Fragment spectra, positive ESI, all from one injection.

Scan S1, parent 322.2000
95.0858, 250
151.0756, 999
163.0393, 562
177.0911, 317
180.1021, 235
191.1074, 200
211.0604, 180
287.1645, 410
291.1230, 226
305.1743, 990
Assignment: Best ion formula, uncertain: C18H28NO4+. This scan alone may not settle the call. RT = 268 s.
Assigned peaks: 95.0858 = C7H11+ | 151.0756 = C9H11O2+ | 163.0393 = C9H7O3+ | 177.0911 = C11H13O2+ | 180.1021 = C10H14NO2+ | 191.1074 = C12H15O2+ | 287.1645 = C18H23O3+ loss of H2O + NH3 | 305.1743 = C18H25O4+ loss of NH3

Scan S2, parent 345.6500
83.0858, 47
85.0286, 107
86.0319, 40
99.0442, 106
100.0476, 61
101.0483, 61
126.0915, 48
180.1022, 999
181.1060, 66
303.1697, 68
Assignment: Low-mass fragments fit 99.0442 C5H7O2+, 85.0286 C4H5O2+. No formula scored well. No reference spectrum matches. RT = 269 s

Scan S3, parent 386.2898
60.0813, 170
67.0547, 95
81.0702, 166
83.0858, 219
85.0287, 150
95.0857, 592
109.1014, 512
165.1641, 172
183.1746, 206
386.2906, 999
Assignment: C21H40NO5+; most likely C21H39NO5 as [M+H]+. No structure assigned. RT = 269 s.
Assigned peaks: 60.0813 = C3H10N+ | 67.0547 = C5H7+ | 81.0702 = C6H9+ | 83.0858 = C6H11+ | 85.0287 = C4H5O2+ | 95.0857 = C7H11+ | 109.1014 = C8H13+ | 165.1641 = C12H21+ | 183.1746 = C12H23O+ | 386.2906 = C21H40NO5+ precursor

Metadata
Source: Homo sapiens
Acquired on: Q Exactive
Material: urine
Extract: methanol
Clinical group: healthy
Method: C18 positive ESI, Q Exactive
Data set: Amerindians UrbanizationGradient
Keywords: feces, urine, skin, urban
